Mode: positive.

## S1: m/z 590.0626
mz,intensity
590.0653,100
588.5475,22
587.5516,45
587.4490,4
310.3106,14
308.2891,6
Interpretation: Reads as inorganic or metal-containing ion. Estimated probability 0.80. Observed at 645 s.

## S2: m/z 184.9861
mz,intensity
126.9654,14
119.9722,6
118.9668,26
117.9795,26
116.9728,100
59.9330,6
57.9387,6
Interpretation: Reads as inorganic or metal-containing ion. Estimated probability 0.80. Observed at 724 s.

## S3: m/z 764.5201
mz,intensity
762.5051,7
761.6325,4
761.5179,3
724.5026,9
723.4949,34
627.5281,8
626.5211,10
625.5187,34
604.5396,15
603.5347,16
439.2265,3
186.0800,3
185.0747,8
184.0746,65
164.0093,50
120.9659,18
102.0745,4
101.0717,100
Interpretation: Best ion formula, uncertain: C41H76NNaO8P+. Class: Glycerophospholipids. Estimated probability 0.76. Observed at 709 s.
Fragment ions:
- 164.0093 = C2H8NNaO4P+

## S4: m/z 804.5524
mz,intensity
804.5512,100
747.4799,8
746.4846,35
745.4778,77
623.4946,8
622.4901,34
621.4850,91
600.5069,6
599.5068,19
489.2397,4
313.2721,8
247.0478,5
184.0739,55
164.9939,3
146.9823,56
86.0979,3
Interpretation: C44H80NNaO8P+; most likely C44H80NO8P as [M+Na]+. No structure assigned. Estimated probability 0.82. Observed at 606 s.
Fragment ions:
- 146.9823 = C2H5NaO4P+
- 489.2397 = C25H39NaO6P+
- 745.4778 = C41H71NaO8P+
- 746.4846 = C41H72NaO8P+•
- 804.5512 = C44H80NNaO8P+ precursor

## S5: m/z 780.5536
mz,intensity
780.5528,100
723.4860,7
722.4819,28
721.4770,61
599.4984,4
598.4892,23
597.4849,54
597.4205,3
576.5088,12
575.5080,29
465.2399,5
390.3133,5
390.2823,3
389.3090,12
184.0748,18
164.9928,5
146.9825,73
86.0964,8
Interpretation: C42H80NNaO8P+; most likely C42H80NO8P as [M+Na]+. No structure assigned. Estimated probability 0.74. Observed at 683 s.
Fragment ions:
- 86.0964 = C5H12N+
- 146.9825 = C2H5NaO4P+
- 164.9928 = C2H7NaO5P+
- 390.2823 = C27H36NO+
- 465.2399 = C23H39NaO6P+
- 721.4770 = C39H71NaO8P+
- 780.5528 = C42H80NNaO8P+ precursor

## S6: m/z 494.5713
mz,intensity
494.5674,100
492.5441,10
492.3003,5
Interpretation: Reads as inorganic or metal-containing ion. Estimated probability 0.80. Observed at 772 s.

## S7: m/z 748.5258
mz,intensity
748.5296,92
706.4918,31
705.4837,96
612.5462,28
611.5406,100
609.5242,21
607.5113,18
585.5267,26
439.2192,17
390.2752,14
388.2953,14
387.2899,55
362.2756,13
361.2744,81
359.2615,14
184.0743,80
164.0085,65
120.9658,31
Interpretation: Best ion formula, uncertain: C41H76NNaO7P+. Estimated probability 0.87. Observed at 614 s.
Fragment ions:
- 164.0085 = C2H8NNaO4P+
- 390.2752 = C18H42NNaO4P+
- 611.5406 = C39H72NaO3+
- 705.4837 = C39H71NaO7P+
- 706.4918 = C39H72NaO7P+•
- 748.5296 = C41H76NNaO7P+ precursor

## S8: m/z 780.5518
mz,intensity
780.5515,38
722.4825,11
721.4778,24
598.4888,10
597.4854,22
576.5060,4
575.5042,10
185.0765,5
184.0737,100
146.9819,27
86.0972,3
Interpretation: Best ion formula, uncertain: C42H80NNaO8P+. Estimated probability 0.62. Observed at 621 s.
Fragment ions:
- 146.9819 = C2H5NaO4P+
- 721.4778 = C39H71NaO8P+
- 780.5515 = C42H80NNaO8P+ precursor

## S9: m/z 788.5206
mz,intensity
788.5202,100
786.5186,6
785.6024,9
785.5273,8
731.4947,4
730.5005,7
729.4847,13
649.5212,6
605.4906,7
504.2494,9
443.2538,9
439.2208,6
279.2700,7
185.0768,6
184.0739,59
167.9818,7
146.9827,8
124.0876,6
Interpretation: Best ion formula, uncertain: C43H76NNaO8P+. Estimated probability 0.59. Observed at 712 s.
Fragment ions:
- 146.9827 = C2H5NaO4P+
- 167.9818 = C4H4NNaO3P+
- 279.2700 = C19H35O+
- 443.2538 = C21H41NaO6P+
- 504.2494 = C25H40NNaO6P+

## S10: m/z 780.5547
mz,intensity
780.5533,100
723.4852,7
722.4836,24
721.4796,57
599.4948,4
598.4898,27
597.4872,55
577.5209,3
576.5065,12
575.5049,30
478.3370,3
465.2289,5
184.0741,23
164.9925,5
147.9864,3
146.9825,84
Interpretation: C42H80NNaO8P+; most likely C42H80NO8P as [M+Na]+. No structure assigned. Estimated probability 0.74. Observed at 746 s.
Fragment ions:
- 146.9825 = C2H5NaO4P+
- 164.9925 = C2H7NaO5P+
- 721.4796 = C39H71NaO8P+
- 780.5533 = C42H80NNaO8P+ precursor

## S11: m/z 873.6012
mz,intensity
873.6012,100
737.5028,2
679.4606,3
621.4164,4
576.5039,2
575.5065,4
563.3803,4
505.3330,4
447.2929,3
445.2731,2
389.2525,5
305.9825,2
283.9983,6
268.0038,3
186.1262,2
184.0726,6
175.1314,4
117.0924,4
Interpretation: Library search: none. No formula scored well. Small ions: 117.0924 C6H13O2+. Observed at 643 s.

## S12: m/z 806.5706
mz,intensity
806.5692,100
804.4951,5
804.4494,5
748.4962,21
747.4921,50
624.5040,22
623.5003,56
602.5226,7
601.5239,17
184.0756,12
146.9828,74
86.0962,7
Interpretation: Best ion formula, uncertain: C44H82NNaO8P+. Class: Glycerophospholipids. Estimated probability 0.74. Observed at 782 s.
Fragment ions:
- 86.0962 = C5H12N+
- 146.9828 = C2H5NaO4P+
- 747.4921 = C41H73NaO8P+
- 806.5692 = C44H82NNaO8P+ precursor

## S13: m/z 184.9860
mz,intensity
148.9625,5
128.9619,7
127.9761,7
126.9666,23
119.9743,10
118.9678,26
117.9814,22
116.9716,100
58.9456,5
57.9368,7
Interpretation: Reads as inorganic or metal-containing ion. Estimated probability 0.80. Observed at 661 s.

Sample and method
Source given for the study: food metagenome
Instrument: maXis
Preparation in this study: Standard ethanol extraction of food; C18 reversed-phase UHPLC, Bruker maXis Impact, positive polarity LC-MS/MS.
Extract: ethanol
Material: Gumdrops
Method: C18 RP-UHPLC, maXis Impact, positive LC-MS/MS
Project: GFOP - Food - Plate13 complex
